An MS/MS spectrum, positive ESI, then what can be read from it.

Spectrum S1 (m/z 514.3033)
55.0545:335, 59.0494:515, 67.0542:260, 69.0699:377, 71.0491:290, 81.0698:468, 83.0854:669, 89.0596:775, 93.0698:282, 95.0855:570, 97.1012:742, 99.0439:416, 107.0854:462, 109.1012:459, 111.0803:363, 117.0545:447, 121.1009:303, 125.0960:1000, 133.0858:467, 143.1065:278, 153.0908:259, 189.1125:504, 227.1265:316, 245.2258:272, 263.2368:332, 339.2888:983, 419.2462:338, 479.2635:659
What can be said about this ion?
Low-mass fragments fit 153.0908 C9H13O2+, 143.1065 C8H15O2+, 133.0858 C6H13O3+, 125.0960 C8H13O+, 121.1009 C9H13+, 117.0545 C5H9O3+, 111.0803 C7H11O+, 109.1012 C8H13+, 107.0854 C8H11+, 99.0439 C5H7O2+, 97.1012 C7H13+, 95.0855 C7H11+, 93.0698 C7H9+, 89.0596 C4H9O2+, 83.0854 C6H11+, 81.0698 C6H9+, 71.0491 C4H7O+, 69.0699 C5H9+, 67.0542 C5H7+, 59.0494 C3H7O+, 55.0545 C4H7+. Possible markers: 133.0858 (polyethylene glycol unit), 89.0596 (polyethylene glycol unit). Tentative formulas, best first: C23H48NO9S+ 0.15. Retention 5.4 min.

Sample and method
Source given for the study: built environment
Mass spectrometer: Q Exactive
Study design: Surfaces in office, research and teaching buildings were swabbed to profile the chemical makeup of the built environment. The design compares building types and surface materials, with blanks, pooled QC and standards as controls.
Surface location: couch_Rarmrest
Method: C18 positive ESI Q Exactive Plus
Extract: 50% ethanol
Setting: office building
Material: wood surface swab
Data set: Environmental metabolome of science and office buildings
Tags: built environment
